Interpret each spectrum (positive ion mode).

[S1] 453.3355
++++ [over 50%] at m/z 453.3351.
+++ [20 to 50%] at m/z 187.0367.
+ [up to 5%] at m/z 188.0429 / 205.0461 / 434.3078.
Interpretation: Best ion formula, uncertain: C28H46NaO3+. Retention time: 774 s.
Ranked candidates for C28H46O3 [M+Na]+: Cc1c(O)cc2c(c1C=O)OC(C)(CCCC(C)CCCC(C)CCCC(C)C)CC2, p=11%; Cc1cc(O)c(C=O)c2c1OC(C)(CCCC(C)CCCC(C)CCCC(C)C)CC2, p=10%; CC(=O)c1c(O)ccc2c1OC(C)(CCCC(C)CCCC(C)CCCC(C)C)CC2, p=6%; CC(=O)c1cc2c(cc1O)OC(C)(CCCC(C)CCCC(C)CCCC(C)C)CC2, p=4%; other, p=69%
Fragment ions: 187.0367: C9H8NaO3+; 453.3351: precursor

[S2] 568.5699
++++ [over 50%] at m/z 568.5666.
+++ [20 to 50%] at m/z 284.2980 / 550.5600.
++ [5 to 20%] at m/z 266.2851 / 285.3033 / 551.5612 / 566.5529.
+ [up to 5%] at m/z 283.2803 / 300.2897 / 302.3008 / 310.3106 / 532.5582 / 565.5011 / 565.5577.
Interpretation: Likely the lipid Cer 36:0;O2 (C36H73NO3, [M+H]+). Retention time: 775 s.
Fragment ions: 266.2851: C18H36N+; 300.2897: C18H38NO2+; 310.3106: C20H40NO+; 550.5600: C36H72NO2+ (loss of H2O); 568.5666: precursor

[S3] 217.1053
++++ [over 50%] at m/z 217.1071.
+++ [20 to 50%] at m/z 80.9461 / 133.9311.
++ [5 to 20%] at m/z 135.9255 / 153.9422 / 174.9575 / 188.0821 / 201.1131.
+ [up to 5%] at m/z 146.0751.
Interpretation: Likely inorganic or metal-containing ion. This scan alone may not settle the call. Retention time: 780 s.

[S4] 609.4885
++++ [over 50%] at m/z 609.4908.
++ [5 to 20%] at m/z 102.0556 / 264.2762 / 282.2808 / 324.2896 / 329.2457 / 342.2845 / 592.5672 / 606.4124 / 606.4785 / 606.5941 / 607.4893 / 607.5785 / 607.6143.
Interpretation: Best ion formula, uncertain: C40H65O4+. This scan alone may not settle the call. Retention time: 784 s.

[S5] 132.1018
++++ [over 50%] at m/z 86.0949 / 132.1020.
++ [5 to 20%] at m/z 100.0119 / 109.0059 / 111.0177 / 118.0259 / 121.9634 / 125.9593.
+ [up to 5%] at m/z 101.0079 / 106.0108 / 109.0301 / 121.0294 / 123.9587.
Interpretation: Ion C6H14NO2+, likely [M+H]+ of C6H13NO2; structure open. Class: Carboxylic acids and derivatives. Retention time: 785 s.
Ranked candidates for C6H13NO2 [M+H]+: Isoleucine, CCC(C)C(N)C(=O)O, p=8%; Leucine, CC(C)CC(N)C(=O)O, p=6%; 3-aminopentan-3-yl formate, CCC(N)(CC)OC=O, p=3%; other, p=83%
Fragment ions: 86.0949: C5H12N+ (loss of CH2O2); 132.1020: precursor

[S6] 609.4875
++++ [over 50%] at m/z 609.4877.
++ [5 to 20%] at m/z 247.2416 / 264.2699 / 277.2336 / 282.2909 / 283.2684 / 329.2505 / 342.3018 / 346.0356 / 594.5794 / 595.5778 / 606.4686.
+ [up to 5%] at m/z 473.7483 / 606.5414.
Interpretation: Best ion formula, uncertain: C40H65O4+. This scan alone may not settle the call. Retention time: 785 s.

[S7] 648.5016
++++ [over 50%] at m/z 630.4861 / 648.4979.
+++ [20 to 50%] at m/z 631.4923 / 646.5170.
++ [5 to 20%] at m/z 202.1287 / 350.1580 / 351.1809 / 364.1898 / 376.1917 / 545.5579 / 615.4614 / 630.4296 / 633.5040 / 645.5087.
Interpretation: Neutral losses: H2O to 630.4861. Retention time: 785 s.

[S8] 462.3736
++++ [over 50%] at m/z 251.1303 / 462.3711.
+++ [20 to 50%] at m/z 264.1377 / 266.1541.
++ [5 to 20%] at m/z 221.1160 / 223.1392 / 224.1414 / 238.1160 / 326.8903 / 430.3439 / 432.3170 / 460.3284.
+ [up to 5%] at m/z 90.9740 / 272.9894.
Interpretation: Candidate ion formulas, none certain: C25H53NO4P+, score 0.11. Neutral losses: CH4O to 430.3439. Retention time: 786 s.

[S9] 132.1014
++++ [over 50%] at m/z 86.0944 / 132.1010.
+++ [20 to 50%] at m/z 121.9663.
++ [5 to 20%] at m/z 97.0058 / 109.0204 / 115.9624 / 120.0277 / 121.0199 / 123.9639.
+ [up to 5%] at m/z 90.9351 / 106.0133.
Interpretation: The ion is C6H14NO2+. This scan alone may not settle the call. Retention time: 787 s.

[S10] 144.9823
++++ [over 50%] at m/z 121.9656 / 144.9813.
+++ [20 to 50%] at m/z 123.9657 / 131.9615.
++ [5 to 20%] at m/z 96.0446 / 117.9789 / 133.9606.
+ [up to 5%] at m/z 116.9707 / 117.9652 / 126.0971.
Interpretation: Likely inorganic or metal-containing ion. Retention time: 788 s.

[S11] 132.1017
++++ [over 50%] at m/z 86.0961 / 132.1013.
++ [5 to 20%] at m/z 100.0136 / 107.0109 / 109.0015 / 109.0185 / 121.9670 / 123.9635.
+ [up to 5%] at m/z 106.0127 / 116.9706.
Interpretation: Ion C6H14NO2+, likely [M+H]+ of C6H13NO2; structure open. Class: Carboxylic acids and derivatives. This scan alone may not settle the call. Retention time: 788 s.
Ranked candidates for C6H13NO2 [M+H]+: Isoleucine, CCC(C)C(N)C(=O)O, p=7%; Leucine, CC(C)CC(N)C(=O)O, p=5%; other, p=88%
Fragment ions: 86.0961: C5H12N+ (loss of CH2O2); 132.1013: precursor

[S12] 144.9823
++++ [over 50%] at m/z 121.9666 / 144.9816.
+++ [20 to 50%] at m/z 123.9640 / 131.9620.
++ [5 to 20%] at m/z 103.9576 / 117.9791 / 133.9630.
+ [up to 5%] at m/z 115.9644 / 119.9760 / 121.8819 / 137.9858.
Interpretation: Likely inorganic or metal-containing ion. Retention time: 789 s.

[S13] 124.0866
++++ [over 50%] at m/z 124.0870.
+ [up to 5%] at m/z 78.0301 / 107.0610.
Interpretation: Best ion formula, uncertain: C6H10N3+. This scan alone may not settle the call. Retention time: 791 s.

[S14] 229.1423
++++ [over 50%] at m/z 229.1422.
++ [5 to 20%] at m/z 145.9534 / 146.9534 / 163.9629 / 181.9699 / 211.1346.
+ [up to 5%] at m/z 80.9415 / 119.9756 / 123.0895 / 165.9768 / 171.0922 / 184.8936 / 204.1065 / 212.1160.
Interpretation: Neutral losses: NH3 to 212.1160. Retention time: 795 s.

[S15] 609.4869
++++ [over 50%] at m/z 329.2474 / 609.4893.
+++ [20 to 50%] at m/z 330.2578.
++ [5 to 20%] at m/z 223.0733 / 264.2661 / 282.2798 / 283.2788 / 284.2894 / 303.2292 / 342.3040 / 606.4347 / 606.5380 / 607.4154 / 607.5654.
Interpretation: Best ion formula, uncertain: C40H65O4+. Retention time: 795 s.
Fragment ions: 223.0733: C15H11O2+; 303.2292: C20H31O2+; 329.2474: C22H33O2+; 609.4893: precursor

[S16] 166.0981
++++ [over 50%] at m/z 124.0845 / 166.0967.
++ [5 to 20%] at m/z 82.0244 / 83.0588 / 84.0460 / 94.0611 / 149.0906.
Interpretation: The ion is C8H12N3O+. This scan alone may not settle the call. Retention time: 795 s.

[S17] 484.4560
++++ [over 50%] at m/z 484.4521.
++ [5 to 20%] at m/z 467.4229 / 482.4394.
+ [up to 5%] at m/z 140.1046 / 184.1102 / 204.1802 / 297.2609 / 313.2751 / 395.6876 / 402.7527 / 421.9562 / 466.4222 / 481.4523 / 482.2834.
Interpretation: Candidate ion formulas, none certain: C33H58NO+, score 0.17. Retention time: 796 s.

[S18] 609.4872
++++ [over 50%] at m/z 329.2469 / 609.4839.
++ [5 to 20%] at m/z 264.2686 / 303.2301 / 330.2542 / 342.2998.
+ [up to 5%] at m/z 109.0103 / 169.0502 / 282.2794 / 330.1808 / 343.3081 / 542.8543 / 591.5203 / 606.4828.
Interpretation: Best ion formula, uncertain: C40H65O4+. Retention time: 797 s.
Fragment ions: 169.0502: C8H9O4+; 303.2301: C20H31O2+; 329.2469: C22H33O2+; 609.4839: precursor

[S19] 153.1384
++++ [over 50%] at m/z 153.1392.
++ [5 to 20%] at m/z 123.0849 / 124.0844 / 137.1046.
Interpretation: Best ion formula, uncertain: C9H17N2+. This scan alone may not settle the call. Retention time: 797 s.

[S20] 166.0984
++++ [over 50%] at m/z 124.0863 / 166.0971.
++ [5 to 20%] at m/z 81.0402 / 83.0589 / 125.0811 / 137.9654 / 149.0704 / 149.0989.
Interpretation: Ion C8H12N3O+, likely [M+H]+ of C8H11N3O; structure open. This scan alone may not settle the call. Retention time: 797 s.
Fragment ions: 83.0589: C4H7N2+ (loss of C4H5NO); 124.0863: C6H10N3+ (loss of C2H2O); 149.0704: C8H9N2O+ (loss of NH3); 166.0971: precursor

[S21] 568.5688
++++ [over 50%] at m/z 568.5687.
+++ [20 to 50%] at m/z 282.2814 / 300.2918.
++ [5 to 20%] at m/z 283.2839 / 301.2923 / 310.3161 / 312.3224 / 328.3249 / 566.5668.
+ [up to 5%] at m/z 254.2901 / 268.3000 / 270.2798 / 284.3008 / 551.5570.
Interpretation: Best ion formula, uncertain: C36H74NO3+. This scan alone may not settle the call. Retention time: 801 s.
Fragment ions: 268.3000: C18H38N+; 270.2798: C17H36NO+; 282.2814: C18H36NO+; 300.2918: C18H38NO2+; 568.5687: precursor

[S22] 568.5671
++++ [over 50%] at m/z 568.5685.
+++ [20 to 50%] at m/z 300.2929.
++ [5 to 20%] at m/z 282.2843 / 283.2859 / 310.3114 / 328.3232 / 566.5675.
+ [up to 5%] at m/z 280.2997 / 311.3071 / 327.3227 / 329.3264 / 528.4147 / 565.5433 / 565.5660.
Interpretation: Best ion formula, uncertain: C36H74NO3+. Retention time: 804 s.
Fragment ions: 280.2997: C19H38N+; 300.2929: C18H38NO2+; 310.3114: C20H40NO+; 327.3227: C21H43O2+; 328.3232: C20H42NO2+; 568.5685: precursor

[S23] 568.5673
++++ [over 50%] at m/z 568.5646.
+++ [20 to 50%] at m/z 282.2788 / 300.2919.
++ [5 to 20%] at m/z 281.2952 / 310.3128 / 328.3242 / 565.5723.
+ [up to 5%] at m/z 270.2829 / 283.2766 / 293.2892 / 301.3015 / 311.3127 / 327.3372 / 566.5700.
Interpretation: Best ion formula, uncertain: C36H74NO3+. This scan alone may not settle the call. Retention time: 805 s.
Fragment ions: 282.2788: C18H36NO+; 300.2919: C18H38NO2+; 310.3128: C20H40NO+; 328.3242: C20H42NO2+; 568.5646: precursor

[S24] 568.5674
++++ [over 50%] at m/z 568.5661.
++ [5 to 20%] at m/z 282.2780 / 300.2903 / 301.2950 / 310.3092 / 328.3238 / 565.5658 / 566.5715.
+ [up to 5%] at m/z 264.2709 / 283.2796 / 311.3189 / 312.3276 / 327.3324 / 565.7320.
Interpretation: Best ion formula, uncertain: C36H74NO3+. This scan alone may not settle the call. Retention time: 806 s.
Fragment ions: 264.2709: C18H34N+; 282.2780: C18H36NO+; 300.2903: C18H38NO2+; 310.3092: C20H40NO+; 312.3276: C20H42NO+; 328.3238: C20H42NO2+; 568.5661: precursor

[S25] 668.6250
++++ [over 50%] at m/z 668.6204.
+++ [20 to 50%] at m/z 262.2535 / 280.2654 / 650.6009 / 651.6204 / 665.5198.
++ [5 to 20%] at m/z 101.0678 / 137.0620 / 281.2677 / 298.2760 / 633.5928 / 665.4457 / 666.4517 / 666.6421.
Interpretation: Best ion formula, uncertain: C41H82NO5+. This scan alone may not settle the call. Retention time: 809 s.

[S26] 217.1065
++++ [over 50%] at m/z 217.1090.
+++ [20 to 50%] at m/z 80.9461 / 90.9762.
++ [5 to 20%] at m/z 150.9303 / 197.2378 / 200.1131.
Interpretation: Likely inorganic or metal-containing ion. This scan alone may not settle the call. Retention time: 810 s.

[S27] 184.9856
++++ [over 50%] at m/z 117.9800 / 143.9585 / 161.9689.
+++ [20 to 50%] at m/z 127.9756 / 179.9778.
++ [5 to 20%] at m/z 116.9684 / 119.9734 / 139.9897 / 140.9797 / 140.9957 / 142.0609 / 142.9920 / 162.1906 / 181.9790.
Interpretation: Likely inorganic or metal-containing ion. Retention time: 811 s.

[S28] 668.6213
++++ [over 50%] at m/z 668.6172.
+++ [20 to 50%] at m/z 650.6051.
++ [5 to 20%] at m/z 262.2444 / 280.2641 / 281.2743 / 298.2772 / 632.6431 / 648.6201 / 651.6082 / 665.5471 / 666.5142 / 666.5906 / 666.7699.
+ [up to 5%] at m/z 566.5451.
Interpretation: Tentatively the lipid Cer 41:1;O4 (C41H81NO5, [M+H]+). Retention time: 811 s.

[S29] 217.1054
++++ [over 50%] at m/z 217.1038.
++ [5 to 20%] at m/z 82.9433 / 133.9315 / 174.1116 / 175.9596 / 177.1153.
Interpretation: Likely inorganic or metal-containing ion. This scan alone may not settle the call. Retention time: 812 s.

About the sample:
Mass spectrometer: maXis
Sample metadata: run type: blank; method: reverse phase C18, ESI positive, maXis Impact HD
Data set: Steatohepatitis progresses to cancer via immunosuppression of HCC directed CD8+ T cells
